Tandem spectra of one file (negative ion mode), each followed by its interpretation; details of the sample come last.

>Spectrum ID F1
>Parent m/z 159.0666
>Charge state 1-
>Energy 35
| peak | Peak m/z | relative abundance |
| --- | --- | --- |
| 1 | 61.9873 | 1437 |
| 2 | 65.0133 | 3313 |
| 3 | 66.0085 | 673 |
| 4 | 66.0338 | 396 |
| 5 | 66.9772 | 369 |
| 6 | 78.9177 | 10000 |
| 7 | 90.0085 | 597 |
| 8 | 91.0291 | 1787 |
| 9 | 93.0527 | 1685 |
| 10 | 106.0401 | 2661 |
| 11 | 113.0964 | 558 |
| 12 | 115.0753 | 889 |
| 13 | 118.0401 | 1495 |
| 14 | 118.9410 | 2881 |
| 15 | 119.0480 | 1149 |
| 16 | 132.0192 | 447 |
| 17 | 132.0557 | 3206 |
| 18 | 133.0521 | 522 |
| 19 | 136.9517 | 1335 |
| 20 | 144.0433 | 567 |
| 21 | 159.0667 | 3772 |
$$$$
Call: Neutral losses: HCN to 132.0557. Fragments with one fitting formula: 133.0521 C6H5N4-. No formula scored well. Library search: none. tR 77 s.

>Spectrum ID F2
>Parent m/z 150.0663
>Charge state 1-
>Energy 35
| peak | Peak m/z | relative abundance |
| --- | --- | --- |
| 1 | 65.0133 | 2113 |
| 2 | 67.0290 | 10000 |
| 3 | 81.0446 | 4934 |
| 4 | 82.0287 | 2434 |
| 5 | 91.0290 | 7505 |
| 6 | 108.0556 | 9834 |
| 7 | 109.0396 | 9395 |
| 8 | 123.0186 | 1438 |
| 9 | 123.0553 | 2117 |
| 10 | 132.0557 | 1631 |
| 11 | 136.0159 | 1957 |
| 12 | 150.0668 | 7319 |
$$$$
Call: Neutral losses: H2O to 132.0557, HCN to 123.0553, C2H2O to 108.0556. No formula scored well. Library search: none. tR 66 s.

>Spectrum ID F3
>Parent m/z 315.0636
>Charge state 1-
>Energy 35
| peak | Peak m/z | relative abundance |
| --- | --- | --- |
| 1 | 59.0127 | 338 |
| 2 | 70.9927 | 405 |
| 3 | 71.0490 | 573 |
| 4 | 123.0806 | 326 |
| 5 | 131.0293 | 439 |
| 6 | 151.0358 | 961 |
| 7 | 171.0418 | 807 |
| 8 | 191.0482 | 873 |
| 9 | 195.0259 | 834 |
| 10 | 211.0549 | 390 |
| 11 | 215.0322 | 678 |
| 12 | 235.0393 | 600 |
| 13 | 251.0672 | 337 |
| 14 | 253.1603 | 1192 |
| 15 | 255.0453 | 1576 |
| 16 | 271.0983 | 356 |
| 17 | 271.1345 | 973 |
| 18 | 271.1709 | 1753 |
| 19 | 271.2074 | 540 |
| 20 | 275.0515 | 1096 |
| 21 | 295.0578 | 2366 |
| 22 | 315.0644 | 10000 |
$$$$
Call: Neutral losses: HF to 295.0578. No formula scored well. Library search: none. tR 86 s.

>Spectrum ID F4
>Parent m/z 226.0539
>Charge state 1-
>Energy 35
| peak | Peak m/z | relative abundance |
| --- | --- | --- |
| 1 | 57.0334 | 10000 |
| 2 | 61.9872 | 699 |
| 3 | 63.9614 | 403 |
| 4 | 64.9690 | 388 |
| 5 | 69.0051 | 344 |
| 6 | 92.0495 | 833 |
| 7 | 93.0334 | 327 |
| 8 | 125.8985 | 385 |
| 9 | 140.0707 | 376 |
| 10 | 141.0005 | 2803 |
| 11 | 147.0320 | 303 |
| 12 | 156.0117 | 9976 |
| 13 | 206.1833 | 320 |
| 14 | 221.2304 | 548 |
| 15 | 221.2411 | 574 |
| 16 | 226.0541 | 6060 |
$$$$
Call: Ion formula probably C10H12NO3S-. This spectrum alone may not be enough to confirm it. tR 65 s.

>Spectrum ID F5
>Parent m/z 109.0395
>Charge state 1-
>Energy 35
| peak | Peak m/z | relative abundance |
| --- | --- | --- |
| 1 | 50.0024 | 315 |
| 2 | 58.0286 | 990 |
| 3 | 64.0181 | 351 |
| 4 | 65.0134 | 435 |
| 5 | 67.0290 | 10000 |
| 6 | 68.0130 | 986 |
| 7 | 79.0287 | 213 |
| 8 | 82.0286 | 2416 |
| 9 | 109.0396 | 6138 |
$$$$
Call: Neutral losses: HCN to 82.0286, C2H2O to 67.0290. No formula scored well. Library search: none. tR 60 s.

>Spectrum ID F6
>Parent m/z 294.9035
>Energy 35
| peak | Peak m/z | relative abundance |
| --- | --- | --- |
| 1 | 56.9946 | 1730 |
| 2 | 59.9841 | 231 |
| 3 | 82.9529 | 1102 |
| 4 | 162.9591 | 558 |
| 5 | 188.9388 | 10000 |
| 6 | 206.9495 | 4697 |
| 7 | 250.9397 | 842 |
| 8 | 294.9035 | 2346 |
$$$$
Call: Likely inorganic or metal-containing ion. Estimated probability 0.80. tR 65 s.

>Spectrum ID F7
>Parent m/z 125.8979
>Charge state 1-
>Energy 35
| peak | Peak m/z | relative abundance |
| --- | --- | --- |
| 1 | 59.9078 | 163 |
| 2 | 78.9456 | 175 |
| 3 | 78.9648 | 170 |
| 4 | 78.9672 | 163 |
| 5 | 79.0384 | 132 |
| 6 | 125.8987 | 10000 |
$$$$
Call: Likely inorganic or metal-containing ion. Estimated probability 0.65. tR 87 s.

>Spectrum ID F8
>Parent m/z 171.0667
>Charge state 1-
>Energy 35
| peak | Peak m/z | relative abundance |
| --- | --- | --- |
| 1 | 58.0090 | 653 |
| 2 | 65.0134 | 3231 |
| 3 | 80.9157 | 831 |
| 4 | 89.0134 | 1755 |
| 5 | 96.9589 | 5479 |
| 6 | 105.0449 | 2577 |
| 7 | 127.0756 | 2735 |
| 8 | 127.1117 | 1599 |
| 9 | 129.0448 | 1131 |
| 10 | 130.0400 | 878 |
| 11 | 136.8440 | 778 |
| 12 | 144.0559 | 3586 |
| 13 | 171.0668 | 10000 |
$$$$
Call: Neutral losses: HCN to 144.0559. Ion formula probably C9H7N4-. This spectrum alone may not be enough to confirm it. tR 81 s.

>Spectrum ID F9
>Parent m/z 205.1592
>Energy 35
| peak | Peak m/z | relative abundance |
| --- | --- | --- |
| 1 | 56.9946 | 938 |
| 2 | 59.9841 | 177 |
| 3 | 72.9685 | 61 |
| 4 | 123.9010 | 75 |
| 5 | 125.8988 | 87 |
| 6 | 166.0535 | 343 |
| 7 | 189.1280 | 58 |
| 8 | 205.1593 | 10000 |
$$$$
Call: Ion formula probably C14H21O-. May be an in-source fragment. tR 80 s.

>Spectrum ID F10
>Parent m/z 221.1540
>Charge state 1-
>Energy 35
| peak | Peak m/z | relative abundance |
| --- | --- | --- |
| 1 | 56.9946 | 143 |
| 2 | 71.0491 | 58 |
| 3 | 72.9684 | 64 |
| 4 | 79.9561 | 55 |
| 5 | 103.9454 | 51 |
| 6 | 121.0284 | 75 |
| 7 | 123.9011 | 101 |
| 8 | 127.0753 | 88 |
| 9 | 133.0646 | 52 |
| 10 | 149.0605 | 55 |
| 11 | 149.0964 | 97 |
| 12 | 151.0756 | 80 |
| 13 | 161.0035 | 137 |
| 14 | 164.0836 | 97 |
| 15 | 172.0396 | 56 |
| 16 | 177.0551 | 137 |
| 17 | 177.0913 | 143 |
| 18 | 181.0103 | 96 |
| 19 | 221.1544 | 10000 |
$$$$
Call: Ion formula probably C14H21O2-. This scan alone may not settle the call. tR 87 s.

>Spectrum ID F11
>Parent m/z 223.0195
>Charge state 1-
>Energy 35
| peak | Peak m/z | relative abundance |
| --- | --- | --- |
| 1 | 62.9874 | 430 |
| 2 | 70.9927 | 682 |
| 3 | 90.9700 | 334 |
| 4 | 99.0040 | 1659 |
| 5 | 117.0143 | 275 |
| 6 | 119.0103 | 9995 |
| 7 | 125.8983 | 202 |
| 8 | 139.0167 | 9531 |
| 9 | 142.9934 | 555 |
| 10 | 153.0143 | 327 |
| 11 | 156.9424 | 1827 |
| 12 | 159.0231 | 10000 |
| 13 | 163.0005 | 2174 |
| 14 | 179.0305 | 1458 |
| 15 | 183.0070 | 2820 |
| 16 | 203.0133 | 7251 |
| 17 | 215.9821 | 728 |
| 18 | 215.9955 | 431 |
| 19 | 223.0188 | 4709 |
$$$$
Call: Neutral losses: HF to 203.0133, CO2 to 179.0305. Ion formula probably C6H5F6O2-. tR 91 s.

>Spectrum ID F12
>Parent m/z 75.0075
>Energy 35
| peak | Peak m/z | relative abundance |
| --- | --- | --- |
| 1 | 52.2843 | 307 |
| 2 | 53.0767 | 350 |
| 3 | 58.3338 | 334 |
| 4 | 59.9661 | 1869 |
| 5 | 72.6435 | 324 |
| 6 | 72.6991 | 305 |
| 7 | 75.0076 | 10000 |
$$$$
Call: Likely inorganic or metal-containing ion. This scan alone may not settle the call. Estimated probability 0.78. tR 56 s.

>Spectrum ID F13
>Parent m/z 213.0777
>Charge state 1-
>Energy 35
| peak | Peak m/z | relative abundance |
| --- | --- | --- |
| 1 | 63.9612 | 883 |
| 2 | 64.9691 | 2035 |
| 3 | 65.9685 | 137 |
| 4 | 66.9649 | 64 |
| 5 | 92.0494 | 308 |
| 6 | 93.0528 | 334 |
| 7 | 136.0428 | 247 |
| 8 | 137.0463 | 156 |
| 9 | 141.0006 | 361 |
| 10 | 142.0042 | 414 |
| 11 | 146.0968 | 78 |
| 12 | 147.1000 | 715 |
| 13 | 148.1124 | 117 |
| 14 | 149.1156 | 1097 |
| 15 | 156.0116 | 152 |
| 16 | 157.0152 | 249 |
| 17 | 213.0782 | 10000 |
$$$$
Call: Neutral losses: C4H8 to 157.0152. Fragments with one fitting formula: 157.0152 C6H5O5-. No formula scored well. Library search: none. tR 87 s.

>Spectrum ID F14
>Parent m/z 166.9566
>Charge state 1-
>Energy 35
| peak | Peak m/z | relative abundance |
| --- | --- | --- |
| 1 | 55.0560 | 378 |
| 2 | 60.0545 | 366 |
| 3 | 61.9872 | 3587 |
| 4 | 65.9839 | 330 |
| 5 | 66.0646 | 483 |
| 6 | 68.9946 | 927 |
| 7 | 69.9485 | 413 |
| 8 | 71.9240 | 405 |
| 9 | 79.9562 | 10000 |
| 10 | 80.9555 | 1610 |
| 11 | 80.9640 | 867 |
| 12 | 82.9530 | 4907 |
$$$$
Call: Likely inorganic or metal-containing ion. Estimated probability 0.80. tR 64 s.

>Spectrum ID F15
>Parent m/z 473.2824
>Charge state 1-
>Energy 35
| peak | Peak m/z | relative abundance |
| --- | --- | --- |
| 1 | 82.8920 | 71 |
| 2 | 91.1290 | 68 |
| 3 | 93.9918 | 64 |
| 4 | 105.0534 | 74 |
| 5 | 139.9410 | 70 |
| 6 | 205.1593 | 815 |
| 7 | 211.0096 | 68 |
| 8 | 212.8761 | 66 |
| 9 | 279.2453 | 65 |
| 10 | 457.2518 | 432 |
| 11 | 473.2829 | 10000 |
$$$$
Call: Ion formula probably C28H42O4P-. This scan alone may not settle the call. tR 89 s.

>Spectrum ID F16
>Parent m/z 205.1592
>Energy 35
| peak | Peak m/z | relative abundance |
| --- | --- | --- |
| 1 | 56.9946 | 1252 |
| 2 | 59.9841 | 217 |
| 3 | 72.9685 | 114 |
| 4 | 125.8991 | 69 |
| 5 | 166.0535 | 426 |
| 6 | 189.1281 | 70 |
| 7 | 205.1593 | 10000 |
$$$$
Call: Ion formula probably C14H21O-. May be an in-source fragment. tR 53 s.

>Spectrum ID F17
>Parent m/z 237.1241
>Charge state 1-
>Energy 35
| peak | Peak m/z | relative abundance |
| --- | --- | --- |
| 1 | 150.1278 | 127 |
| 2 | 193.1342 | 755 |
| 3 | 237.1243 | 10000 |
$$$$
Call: Neutral losses: CO2 to 193.1342. Ion C12H17N2O3-, likely [M-H]- of C12H18N2O3; structure open. Estimated probability 0.88. tR 62 s.
Candidates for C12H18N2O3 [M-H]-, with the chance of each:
- Secobarbital, C=CCC1(C(C)CCC)C(O)=NC(=O)N=C1O, p=0.42
- Flutimide, CC(C)C=C1N=C(CC(C)C)C(=O)N(O)C1=O, p=0.04
- not listed, p=0.54

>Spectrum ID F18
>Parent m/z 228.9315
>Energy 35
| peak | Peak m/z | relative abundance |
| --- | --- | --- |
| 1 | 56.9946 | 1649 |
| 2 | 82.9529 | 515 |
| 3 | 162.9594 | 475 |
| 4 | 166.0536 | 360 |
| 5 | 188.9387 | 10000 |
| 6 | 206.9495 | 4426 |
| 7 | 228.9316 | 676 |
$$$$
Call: Likely inorganic or metal-containing ion. Estimated probability 0.80. tR 67 s.

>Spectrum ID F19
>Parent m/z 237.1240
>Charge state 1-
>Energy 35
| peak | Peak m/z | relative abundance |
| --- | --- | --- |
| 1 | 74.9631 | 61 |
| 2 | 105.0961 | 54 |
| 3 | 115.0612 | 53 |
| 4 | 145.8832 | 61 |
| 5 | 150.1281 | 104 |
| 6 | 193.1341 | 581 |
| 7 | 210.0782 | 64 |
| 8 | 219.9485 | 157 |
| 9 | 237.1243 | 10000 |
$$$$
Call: Neutral losses: CO2 to 193.1341. Ion formula probably C12H17N2O3-. tR 73 s.

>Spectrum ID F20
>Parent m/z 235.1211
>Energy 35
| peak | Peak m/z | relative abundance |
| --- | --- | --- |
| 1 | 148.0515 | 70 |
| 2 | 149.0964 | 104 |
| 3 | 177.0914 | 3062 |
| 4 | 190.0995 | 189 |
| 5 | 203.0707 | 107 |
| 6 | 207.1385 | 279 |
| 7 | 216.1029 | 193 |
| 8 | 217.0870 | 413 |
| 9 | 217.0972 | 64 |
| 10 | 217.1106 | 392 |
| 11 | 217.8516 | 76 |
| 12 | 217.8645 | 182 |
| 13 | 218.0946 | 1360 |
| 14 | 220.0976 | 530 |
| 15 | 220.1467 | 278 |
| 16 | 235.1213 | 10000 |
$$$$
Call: Neutral losses: NH3 to 218.0946, H2O to 217.1106. No formula scored well. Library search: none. tR 65 s.

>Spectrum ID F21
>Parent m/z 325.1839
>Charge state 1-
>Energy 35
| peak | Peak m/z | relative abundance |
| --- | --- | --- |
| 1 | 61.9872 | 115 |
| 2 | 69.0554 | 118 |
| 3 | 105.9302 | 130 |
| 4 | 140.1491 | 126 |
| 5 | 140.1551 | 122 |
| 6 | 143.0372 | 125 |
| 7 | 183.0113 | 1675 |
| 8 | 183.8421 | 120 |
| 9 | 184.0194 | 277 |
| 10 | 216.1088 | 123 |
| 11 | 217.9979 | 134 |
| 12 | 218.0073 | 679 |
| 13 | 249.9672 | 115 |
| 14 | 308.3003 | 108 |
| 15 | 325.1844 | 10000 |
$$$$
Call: Ion formula probably C18H29O3S-. tR 53 s.

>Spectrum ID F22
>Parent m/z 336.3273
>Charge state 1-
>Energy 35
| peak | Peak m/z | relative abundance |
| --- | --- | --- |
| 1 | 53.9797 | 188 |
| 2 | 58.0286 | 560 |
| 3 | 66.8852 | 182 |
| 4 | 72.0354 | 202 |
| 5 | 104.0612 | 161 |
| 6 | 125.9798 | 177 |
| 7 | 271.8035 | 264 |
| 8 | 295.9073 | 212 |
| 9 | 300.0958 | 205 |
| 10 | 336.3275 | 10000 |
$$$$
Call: Ion formula probably C22H42NO-. This scan alone may not settle the call. tR 82 s.

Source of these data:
Acquired on: Q Exactive
Method: HILIC negative mode DDA
Latitude and longitude as deposited: 48.15 N, 123.01 W
Dose: 90 nM
Time: 24 hours
Treatment: 13C7,15N-labelled homarine
Material: marine particulate matter on filter
Setting: Puget Sound seawater, 8 m depth, summer
Study: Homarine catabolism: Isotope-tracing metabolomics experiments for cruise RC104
